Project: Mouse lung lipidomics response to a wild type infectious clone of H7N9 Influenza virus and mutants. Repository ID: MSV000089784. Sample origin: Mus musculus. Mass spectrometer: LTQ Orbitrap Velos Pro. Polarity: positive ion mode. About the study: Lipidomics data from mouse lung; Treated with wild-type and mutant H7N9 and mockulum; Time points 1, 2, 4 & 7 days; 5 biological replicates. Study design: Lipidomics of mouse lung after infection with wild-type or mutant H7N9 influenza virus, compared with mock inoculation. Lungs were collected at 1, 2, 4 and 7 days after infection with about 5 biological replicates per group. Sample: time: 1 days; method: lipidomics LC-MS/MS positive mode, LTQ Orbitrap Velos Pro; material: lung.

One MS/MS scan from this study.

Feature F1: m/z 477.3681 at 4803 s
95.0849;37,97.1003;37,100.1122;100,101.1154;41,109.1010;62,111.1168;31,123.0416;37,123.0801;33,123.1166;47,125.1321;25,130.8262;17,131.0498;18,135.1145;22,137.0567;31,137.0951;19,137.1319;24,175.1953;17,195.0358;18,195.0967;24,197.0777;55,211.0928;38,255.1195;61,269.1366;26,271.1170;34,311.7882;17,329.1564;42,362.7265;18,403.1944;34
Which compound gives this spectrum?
Low-mass fragments fit 137.1319 C10H17+, 125.1321 C9H17+, 123.1166 C9H15+, 111.1168 C8H15+, 109.1010 C8H13+, 100.1122 C6H14N+, 95.0849 C7H11+. Formula: undetermined. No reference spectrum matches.
